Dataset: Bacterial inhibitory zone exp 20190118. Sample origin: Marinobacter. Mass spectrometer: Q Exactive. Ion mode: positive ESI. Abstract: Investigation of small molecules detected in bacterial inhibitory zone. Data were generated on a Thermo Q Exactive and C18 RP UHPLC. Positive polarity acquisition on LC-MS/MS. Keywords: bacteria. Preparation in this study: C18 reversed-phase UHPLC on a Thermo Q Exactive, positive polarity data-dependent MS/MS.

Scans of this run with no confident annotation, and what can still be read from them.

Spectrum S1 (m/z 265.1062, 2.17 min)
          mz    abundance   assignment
     265.105        43.24 C12H18NaO5+ precursor
     247.135         2.77
     247.095       100.00 C12H16NaO4+
     229.123         1.57
     183.118         1.92
     182.926         1.32
     163.075         1.56
     161.096         1.28
     159.042         4.65  C8H8NaO2+
     150.055         1.22
     147.080         1.35
     135.081         1.39
     129.052        15.01 C4H10NaO3+
     125.059         1.21
     121.065         1.38
     107.049         1.55
     105.034         1.82
      97.065         2.78
      95.049         1.97
      91.054         1.88
      81.070         1.41
      81.033         1.69
Result: Best ion formula, uncertain: C12H18NaO5+. Another ion of the same compound would help confirm this.

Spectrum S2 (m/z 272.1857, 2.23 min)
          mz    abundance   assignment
     255.123        46.95
     254.118        20.97
     237.112       100.00
     219.102        48.41
     209.116        14.06  C12H17O3+
     201.091        25.66
     191.107        49.88  C12H15O2+
     177.091        24.45  C11H13O2+
     173.096        19.24   C12H13O+
     167.107        19.24  C10H15O2+
     155.071        15.53   C8H11O3+
     145.065        13.55    C10H9O+
     137.060        14.64    C8H9O2+
     123.080        12.68    C8H11O+
     111.044        27.91    C6H7O2+
     110.060        12.60    C6H8NO+
     109.065        17.18     C7H9O+
      93.070        15.19      C7H9+
      91.054        12.05      C7H7+
      86.097        21.62    C5H12N+
      84.960        15.22
      79.054        13.39      C6H7+
Result: Best ion formula, uncertain: C14H26NO4+. The call may need more than this one scan.

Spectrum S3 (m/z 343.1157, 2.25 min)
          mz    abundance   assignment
     343.116        75.54 C17H20NaO6+ precursor
     325.105       100.00 C17H18NaO5+
     307.095        38.21
     189.052         3.36
     165.899         1.53
     140.069         2.30
     110.998         1.56
     107.086         1.97
      94.100         1.45
      91.055         1.93
Result: Best ion formula, uncertain: C17H20NaO6+. This scan alone may not settle the call.

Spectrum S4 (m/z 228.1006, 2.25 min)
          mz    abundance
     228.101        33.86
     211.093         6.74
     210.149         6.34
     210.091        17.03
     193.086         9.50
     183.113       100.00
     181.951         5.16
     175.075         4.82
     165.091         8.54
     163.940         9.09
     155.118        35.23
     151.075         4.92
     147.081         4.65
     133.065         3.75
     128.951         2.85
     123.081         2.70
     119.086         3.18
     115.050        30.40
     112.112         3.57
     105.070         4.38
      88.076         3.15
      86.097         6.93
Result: Mass differences fit H2O to 210.091. Small ions: 86.097 C5H12N+. No formula scored well. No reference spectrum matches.

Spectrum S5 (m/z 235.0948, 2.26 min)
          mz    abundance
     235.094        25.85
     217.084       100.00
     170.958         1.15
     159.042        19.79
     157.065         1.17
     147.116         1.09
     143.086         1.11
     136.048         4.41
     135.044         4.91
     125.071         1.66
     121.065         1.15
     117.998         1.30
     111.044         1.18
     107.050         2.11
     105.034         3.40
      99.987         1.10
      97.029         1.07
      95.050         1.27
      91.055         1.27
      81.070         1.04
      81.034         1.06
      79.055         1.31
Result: Mass differences fit H2O to 217.084. Formula candidates: C11H14F3O2+ (74% of fragment height); C11H16NaO4+ (82% of fragment height). Under C11H14F3O2+: assigned ions: 217.084 C11H12F3O+, 159.042 C8H6F3+. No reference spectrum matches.

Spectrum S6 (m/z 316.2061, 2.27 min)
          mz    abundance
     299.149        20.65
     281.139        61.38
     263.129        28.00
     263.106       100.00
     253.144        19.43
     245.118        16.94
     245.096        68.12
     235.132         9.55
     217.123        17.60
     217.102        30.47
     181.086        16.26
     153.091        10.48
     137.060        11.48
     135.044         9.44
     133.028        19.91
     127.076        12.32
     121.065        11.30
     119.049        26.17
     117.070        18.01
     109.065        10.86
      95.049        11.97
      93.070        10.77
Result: Small ions: 117.070 C9H9+, 93.070 C7H9+. No formula scored well. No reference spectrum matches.

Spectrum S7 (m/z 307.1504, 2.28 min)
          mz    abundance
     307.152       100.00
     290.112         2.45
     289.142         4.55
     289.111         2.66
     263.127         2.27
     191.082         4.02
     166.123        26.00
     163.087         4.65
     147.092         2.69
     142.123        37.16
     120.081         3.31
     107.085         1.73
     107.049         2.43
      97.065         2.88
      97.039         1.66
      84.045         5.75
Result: Formula candidates: C12H23N2O7+ (91% of fragment height). The first would be C12H22N2O7 as [M+H]+. Under C12H23N2O7+: fragments: 289.142 C12H21N2O6+, 191.082 C10H11N2O2+, 166.123 C10H16NO+, 163.087 C9H11N2O+, 147.092 C9H11N2+, 142.123 C8H16NO+, 120.081 C8H10N+, 107.085 C8H11+, 107.049 C7H7O+, 97.065 C6H9O+, 97.039 C4H5N2O+, 84.045 C4H6NO+. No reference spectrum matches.

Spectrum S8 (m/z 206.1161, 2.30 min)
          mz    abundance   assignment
     112.076         1.20
     107.049       100.00     C7H7O+
     100.112        68.31    C6H14N+
      83.086         3.78
      79.054         1.72
Result: Likely formula C10H17NO2 ([M+Na]+, ion C10H17NNaO2+). Another ion of the same compound would help confirm this.

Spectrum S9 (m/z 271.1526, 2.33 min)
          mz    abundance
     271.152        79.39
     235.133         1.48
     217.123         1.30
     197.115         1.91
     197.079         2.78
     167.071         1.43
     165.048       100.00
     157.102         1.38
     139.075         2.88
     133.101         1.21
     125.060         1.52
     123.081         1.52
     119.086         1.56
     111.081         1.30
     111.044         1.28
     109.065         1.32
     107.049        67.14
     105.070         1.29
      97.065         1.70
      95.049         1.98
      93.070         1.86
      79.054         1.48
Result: Best ion formula, uncertain: C12H24NaO5+. Another ion of the same compound would help confirm this.

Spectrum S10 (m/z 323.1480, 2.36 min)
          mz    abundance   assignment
     323.148       100.00 C15H24NaO6+ precursor
     305.138         4.08 C15H22NaO5+
     300.900         1.05
     265.105        12.04
     235.131         5.46
     209.191         1.07
     177.089         1.51 C9H14NaO2+
     135.081         0.96    C9H11O+
     133.101         0.95    C10H13+
     129.070         1.48     C10H9+
     118.086        13.22
     101.060         0.93    C5H9O2+
      95.049         1.11     C6H7O+
      91.055         0.92      C7H7+
      79.055         1.69      C6H7+
Result: Best ion formula, uncertain: C15H24NaO6+. This scan alone may not settle the call.

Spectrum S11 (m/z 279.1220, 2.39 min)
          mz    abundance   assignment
     279.121       100.00 C15H19O5+ precursor
     261.148         6.11
     261.112        20.85  C15H17O4+
     243.138         2.86
     243.101         8.59  C15H15O3+
     226.095         6.42
     221.115        23.02
     219.100         4.08  C13H15O3+
     215.106         2.81  C14H15O2+
     206.118         7.65
     149.096         2.27
     149.024        17.65    C8H5O3+
     147.091         9.72
     123.117         5.05     C9H15+
     111.044         3.54    C6H7O2+
     109.065         2.75     C7H9O+
     107.049         3.66     C7H7O+
     105.070         2.34      C8H9+
     105.034         2.44     C7H5O+
      97.065         5.51     C6H9O+
      95.049         4.59     C6H7O+
      80.948         3.05
Result: Composition C15H19O5+; not identified further.

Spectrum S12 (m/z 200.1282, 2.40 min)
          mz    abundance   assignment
     200.128        23.16 C10H18NO3+ precursor
     182.118       100.00 C10H16NO2+
     176.970         2.55
     165.091         4.90  C10H13O2+
     158.962         8.11
     153.956         4.51
     147.081         2.13
     146.962        15.00
     135.945         7.07
     128.951        22.17
     125.961         2.17
     123.081         2.78
     118.050         3.11
     114.972         2.13
     107.951         1.90
     107.049         4.64     C7H7O+
     101.023         2.63
     100.112         6.51    C6H14N+
     100.039        95.61   C4H6NO2+
      95.086         3.67
      88.968         3.79
      83.086        18.12     C6H11+
Result: Tentatively 4-(cyclohexylamino)-4-oxobutanoic acid, O=C(O)CCC(=O)NC1CCCCC1 (C10H17NO3, [M+H]+).
Ranked candidates for C10H17NO3 [M+H]+: 4-(cyclohexylamino)-4-oxobutanoic acid, O=C(O)CCC(=O)NC1CCCCC1, p=0.69 | not listed, p=0.31

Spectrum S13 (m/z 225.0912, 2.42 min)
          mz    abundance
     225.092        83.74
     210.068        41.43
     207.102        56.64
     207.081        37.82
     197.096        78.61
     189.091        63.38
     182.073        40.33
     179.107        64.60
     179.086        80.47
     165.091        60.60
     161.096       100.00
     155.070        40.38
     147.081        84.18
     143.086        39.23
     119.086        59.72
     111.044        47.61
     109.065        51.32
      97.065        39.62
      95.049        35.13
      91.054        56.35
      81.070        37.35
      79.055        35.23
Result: Composition C15H13O2+; not identified further.

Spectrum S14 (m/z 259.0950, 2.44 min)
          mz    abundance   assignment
     259.096       100.00 C13H16NaO4+ precursor
     241.125         7.43
     241.089        15.80
     214.095        15.28
     213.092         4.05
     196.133         8.53
     178.094         4.13
     159.032         3.98
     155.119         3.89
     146.117         4.69
     139.037         6.27  C5H8NaO3+
     133.101         4.91    C10H13+
     119.086         3.98     C9H11+
     117.070         4.28      C9H9+
     107.085         5.34     C8H11+
     107.049         3.90     C7H7O+
      97.065         5.16     C6H9O+
      95.049         4.43     C6H7O+
      93.070         5.58      C7H9+
      91.054         6.34      C7H7+
      81.070         4.20      C6H9+
      79.054         4.11      C6H7+
Result: Best ion formula, uncertain: C13H16NaO4+. The call may need more than this one scan.

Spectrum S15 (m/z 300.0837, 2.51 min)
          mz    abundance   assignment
     265.144         1.41
     255.026       100.00 C10H11N2O2S2+
     220.170         2.63
     193.973         1.50
     179.064         3.59
     178.056        37.26
     165.978         1.02
     149.030        10.30
     107.049         1.21
     104.017         2.36
      76.022        13.77    C2H6NS+
Result: Likely formula C12H17N3O2S2 ([M+H]+, ion C12H18N3O2S2+).

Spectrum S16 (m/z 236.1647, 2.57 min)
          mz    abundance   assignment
     236.165        27.59 C14H22NO2+ precursor
     159.066         1.99
     154.087         1.13
     130.123       100.00   C7H16NO+
     112.112         1.75
     107.049        37.01     C7H7O+
     101.060         1.37
      83.086         2.41
      81.070         1.36
Result: Likely formula C14H21NO2 ([M+H]+, ion C14H22NO2+).

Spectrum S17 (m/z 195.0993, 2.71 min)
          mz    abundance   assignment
     195.100       100.00 C9H16NaO3+ precursor
     177.164        48.00
     177.091        35.84
     159.118        19.53
     149.096        33.30
     137.096        22.64    C9H13O+
     136.048        31.40
     135.117        18.35
     135.080        30.15    C9H11O+
     135.044        26.22
     131.086        39.87
     127.050        20.28
     121.101        43.90     C9H13+
     117.070        17.31      C9H9+
     107.086        35.74     C8H11+
     105.070        21.67      C8H9+
      95.086        37.04     C7H11+
      93.070        37.52      C7H9+
      91.054        18.46      C7H7+
      89.060        20.87    C4H9O2+
      81.070        32.74      C6H9+
      79.055        31.74      C6H7+
Result: Best ion formula, uncertain: C9H16NaO3+. May be an in-source fragment.

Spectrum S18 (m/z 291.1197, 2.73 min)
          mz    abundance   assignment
     291.120       100.00 C14H20NaO5+ precursor
     273.111         5.74 C14H18NaO4+
     227.107         2.45
     213.091         2.53  C14H13O2+
     167.085         2.21    C13H11+
     156.009         8.37
     153.091         3.68   C9H13O2+
     135.080         2.59    C9H11O+
     133.065         3.04     C9H9O+
     129.070         2.23     C10H9+
     121.088         2.37
     117.070         2.31      C9H9+
     109.101         3.03     C8H13+
     107.085         2.19     C8H11+
     107.049         3.87     C7H7O+
     105.034         7.34     C7H5O+
      98.060        11.24
      97.065         2.89     C6H9O+
      93.070         2.54      C7H9+
      91.054         2.57      C7H7+
      81.070         2.53      C6H9+
      79.055         2.27      C6H7+
Result: Best ion formula, uncertain: C14H20NaO5+. Another ion of the same compound would help confirm this.

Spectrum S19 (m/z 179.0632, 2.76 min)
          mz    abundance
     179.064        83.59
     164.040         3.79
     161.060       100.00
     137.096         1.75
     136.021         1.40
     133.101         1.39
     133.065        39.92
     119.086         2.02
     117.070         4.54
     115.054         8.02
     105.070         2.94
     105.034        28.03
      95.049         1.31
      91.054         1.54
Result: Best ion formula, uncertain: C9H11N2S+. May be an in-source fragment. Much of the strong signal is not assigned to this ion.

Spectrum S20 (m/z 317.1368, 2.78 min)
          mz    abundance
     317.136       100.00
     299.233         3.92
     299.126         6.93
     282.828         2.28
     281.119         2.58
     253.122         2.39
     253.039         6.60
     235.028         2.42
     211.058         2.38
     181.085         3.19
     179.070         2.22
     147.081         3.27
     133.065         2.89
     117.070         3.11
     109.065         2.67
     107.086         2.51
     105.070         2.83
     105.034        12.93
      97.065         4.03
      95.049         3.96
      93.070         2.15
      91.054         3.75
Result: Mass differences fit H2O to 299.126, CH2O2 + H2O to 253.122. Small ions: 117.070 C9H9+, 107.086 C8H11+, 105.070 C8H9+, 93.070 C7H9+, 91.054 C7H7+. Often a marker: 91.054 (benzyl or tropylium); isomers are possible. No formula scored well. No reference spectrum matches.

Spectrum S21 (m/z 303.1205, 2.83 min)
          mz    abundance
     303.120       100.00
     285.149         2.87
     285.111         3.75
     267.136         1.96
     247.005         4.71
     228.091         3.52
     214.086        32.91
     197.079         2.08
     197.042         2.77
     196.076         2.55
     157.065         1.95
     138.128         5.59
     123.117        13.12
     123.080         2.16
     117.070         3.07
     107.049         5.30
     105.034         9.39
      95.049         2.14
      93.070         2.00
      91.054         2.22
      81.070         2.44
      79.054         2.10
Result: Best ion formula, uncertain: C15H20NaO5+. This scan alone may not settle the call.

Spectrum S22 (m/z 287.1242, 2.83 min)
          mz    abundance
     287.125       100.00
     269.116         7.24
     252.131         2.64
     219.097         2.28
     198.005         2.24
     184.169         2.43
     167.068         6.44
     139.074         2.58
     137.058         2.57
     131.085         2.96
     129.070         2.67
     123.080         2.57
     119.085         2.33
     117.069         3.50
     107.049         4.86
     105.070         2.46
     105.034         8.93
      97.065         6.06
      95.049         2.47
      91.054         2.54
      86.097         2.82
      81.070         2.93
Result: Mass differences fit H2O to 269.116. Small ions: 105.070 C8H9+, 86.097 C5H12N+, 81.070 C6H9+. Often a marker: 86.097 (leucine or isoleucine immonium); isomers are possible. Formula candidates: C13H23N2OS2+ (91% of fragment height). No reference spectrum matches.
